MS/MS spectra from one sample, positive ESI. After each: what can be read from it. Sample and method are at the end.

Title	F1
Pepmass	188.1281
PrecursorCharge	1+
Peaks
171.102/46 (C9H15O3+)
170.118/999 (C9H16NO2+)
153.091/204 (C9H13O2+)
152.107/83 (C9H14NO+)
142.123/192 (C8H16NO+)
135.080/271 (C9H11O+)
125.096/381 (C8H13O+)
124.112/151 (C8H14N+)
109.101/32
107.086/320 (C8H11+)
97.101/260 (C7H13+)
93.070/44 (C7H9+)
83.086/125 (C6H11+)
79.054/78 (C6H7+)
$$$$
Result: [M+H]+ of C9H17NO3; best candidate, uncertain: 9-amino-9-oxononanoic acid, NC(=O)CCCCCCCC(=O)O. Class: Fatty Acyls. Observed at 3.1 min.
Chance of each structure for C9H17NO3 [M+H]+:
  9-amino-9-oxononanoic acid, NC(=O)CCCCCCCC(=O)O, p=0.53
  8-amino-7-oxononanoic acid, CC(N)C(=O)CCCCCC(=O)O, p=0.07
  8-amino-2-methyl-8-oxooctanoic acid, CC(CCCCCC(N)=O)C(=O)O, p=0.05
  none of these, p=0.35

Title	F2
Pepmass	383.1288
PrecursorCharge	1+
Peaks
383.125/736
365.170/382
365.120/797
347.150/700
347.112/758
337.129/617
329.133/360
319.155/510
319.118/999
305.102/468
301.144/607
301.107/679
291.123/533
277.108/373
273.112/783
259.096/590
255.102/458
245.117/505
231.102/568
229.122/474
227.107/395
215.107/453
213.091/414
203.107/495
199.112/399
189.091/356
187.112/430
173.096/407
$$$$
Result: Reads as calcium adduct ion (CaC18H28O4Cl+). Observed at 3.2 min.

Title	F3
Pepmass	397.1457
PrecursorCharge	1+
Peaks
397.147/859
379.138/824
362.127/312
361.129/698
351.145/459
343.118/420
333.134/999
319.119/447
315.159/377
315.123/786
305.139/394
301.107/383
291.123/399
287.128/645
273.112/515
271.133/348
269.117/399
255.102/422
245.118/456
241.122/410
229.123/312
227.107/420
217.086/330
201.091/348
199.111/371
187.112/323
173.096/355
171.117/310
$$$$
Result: Reads as calcium adduct ion (CaC17H29N2O4S+). Observed at 3.4 min.

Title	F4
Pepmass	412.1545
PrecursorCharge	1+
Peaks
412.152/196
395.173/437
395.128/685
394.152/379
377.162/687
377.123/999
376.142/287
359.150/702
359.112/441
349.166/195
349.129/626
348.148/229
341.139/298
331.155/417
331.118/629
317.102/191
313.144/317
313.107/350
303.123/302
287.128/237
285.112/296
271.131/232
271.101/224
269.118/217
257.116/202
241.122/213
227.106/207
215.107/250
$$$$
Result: Reads as calcium adduct ion (CaC14H32N2O7S+). Observed at 3.2 min.

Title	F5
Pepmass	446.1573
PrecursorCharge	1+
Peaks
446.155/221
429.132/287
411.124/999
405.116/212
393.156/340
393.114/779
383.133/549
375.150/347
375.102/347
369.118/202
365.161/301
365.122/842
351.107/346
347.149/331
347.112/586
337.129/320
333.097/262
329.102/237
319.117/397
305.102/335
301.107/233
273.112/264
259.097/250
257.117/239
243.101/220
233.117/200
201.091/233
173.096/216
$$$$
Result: Neutral losses: NH3 to 429.132. No formula scored well. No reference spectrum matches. Observed at 3.0 min.

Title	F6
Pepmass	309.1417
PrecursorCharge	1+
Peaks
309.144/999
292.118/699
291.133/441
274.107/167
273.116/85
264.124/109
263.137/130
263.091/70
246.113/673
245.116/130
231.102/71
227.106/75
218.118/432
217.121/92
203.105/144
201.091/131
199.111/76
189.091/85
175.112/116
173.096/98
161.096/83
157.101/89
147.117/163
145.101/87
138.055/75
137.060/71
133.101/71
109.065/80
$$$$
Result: Neutral losses: CH2O2 to 263.137. By mass alone: 157.101 C12H13+, 145.101 C11H13+, 138.055 C7H8NO2+, 109.065 C7H9O+. No formula scored well. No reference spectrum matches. Observed at 3.0 min.

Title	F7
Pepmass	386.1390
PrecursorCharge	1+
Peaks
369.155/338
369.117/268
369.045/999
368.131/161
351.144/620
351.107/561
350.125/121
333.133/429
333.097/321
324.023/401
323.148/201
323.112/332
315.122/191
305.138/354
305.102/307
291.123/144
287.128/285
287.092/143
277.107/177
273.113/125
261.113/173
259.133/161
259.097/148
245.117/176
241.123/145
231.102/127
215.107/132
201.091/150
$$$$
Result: Likely metal adduct ion. A better scan would help confirm this. Observed at 3.1 min.

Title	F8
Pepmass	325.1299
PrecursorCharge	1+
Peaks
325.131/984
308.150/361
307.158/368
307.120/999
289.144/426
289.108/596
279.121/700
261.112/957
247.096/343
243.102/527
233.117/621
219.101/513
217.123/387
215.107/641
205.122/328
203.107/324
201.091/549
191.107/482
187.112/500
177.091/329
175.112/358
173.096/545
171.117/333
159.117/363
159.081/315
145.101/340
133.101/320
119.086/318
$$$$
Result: Neutral losses: H2O to 307.120. By mass alone: 171.117 C13H15+, 159.117 C12H15+, 145.101 C11H13+, 133.101 C10H13+, 119.086 C9H11+. No formula scored well. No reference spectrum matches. Observed at 3.3 min.

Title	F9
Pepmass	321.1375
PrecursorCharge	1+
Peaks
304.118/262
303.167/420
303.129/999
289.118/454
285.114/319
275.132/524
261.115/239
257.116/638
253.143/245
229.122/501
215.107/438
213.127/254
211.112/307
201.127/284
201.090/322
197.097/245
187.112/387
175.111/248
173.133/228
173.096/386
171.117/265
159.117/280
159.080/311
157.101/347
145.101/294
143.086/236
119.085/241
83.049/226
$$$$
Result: Neutral losses: CH2O2 to 275.132. By mass alone: 173.133 C13H17+, 171.117 C13H15+, 159.117 C12H15+, 157.101 C12H13+, 145.101 C11H13+, 143.086 C11H11+, 119.085 C9H11+, 83.049 C5H7O+. No formula scored well. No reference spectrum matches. Observed at 3.1 min.

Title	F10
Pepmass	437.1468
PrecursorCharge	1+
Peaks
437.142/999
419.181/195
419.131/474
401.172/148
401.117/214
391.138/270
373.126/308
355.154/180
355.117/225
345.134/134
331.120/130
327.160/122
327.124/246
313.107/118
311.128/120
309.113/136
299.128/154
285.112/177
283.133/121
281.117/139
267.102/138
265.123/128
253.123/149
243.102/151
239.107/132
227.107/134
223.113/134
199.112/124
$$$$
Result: Reads as calcium adduct ion (CaC15H29N2O10+). Observed at 3.1 min.

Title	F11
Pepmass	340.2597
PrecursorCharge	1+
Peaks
340.259/844 (C18H34N3O3+ precursor)
323.153/49
323.115/50
322.249/999 (C18H32N3O2+)
322.167/49
322.129/98
305.140/31
305.103/37
304.120/34
294.134/45
277.108/34
276.124/38
227.175/250 (C12H23N2O2+)
226.192/64 (C12H24N3O+)
209.165/566 (C12H21N2O+)
114.091/258 (C6H12NO+)
113.107/124 (C6H13N2+)
96.081/257 (C6H10N+)
$$$$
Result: [M+H]+ of C18H33N3O3; best candidate, uncertain: O=C1CCCCCNC(=O)CCCCCNC(=O)CCCCCN1. Class: Lactams. Observed at 2.9 min.
Chance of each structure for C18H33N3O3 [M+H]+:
  O=C1CCCCCNC(=O)CCCCCNC(=O)CCCCCN1, p=0.52
  none of these, p=0.48

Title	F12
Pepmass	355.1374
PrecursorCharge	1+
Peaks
355.135/375 (C17H23O8+ precursor)
338.128/363
337.130/999
319.118/838 (C17H19O6+)
309.135/524
301.107/412 (C17H17O5+)
291.123/942 (C16H19O5+)
273.112/780 (C16H17O4+)
259.096/464 (C15H15O4+)
249.111/436
245.117/880 (C15H17O3+)
231.102/662 (C14H15O3+)
229.121/380 (C15H17O2+)
227.107/465 (C15H15O2+)
217.122/485 (C14H17O2+)
217.086/402 (C13H13O3+)
203.106/630 (C13H15O2+)
201.127/359 (C14H17O+)
199.112/382 (C14H15O+)
189.091/510 (C12H13O2+)
187.112/416 (C13H15O+)
175.112/366 (C12H15O+)
175.076/459 (C11H11O2+)
161.096/539 (C11H13O+)
159.117/394 (C12H15+)
157.102/385 (C12H13+)
147.081/382 (C10H11O+)
109.065/396 (C7H9O+)
$$$$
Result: Likely formula C17H22O8 ([M+H]+, ion C17H23O8+). Observed at 3.2 min.

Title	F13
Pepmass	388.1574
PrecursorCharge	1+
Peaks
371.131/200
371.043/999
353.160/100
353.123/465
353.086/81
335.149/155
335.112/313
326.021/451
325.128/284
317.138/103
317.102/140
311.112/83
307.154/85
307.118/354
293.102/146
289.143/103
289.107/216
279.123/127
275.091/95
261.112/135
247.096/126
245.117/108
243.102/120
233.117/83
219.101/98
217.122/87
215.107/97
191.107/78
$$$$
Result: Neutral losses: NH3 to 371.131. No formula scored well. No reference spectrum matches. Observed at 3.1 min.

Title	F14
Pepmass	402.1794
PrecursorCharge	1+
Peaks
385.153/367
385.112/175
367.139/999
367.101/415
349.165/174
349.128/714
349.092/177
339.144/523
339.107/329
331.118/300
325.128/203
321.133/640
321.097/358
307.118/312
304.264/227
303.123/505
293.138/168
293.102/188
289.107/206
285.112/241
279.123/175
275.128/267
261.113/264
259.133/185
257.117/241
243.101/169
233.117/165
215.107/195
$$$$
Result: Likely metal adduct ion. Observed at 3.2 min.

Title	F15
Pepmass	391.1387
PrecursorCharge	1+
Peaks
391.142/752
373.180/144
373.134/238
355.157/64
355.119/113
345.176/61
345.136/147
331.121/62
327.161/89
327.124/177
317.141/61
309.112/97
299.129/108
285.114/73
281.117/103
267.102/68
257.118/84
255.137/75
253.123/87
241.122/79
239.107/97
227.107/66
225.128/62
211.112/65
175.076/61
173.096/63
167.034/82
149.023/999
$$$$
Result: Neutral losses: CH2O2 + H2O to 327.124. Candidate ion formulas, none certain: C20H23O8+ (score 0.76, explains 69%). The first would be C20H22O8 as [M+H]+. Assuming C20H23O8+: fragment formulas: 327.124 C19H19O5+, 309.112 C19H17O4+, 299.129 C18H19O4+, 281.117 C18H17O3+, 267.102 C17H15O3+, 257.118 C16H17O3+, 255.137 C17H19O2+, 253.123 C17H17O2+, 241.122 C16H17O2+, 239.107 C16H15O2+, 227.107 C15H15O2+, 225.128 C16H17O+, 211.112 C15H15O+, 175.076 C11H11O2+, 173.096 C12H13O+, 167.034 C8H7O4+, 149.023 C8H5O3+. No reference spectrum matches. Observed at 3.2 min.

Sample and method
Source given for the study: environmental samples
Acquired on: Q Exactive
Sample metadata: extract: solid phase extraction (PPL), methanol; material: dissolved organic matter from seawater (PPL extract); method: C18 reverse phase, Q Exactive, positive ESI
Data set: Lab ETNP 2017 and 2018
Keywords: DOM, marine metabolomes
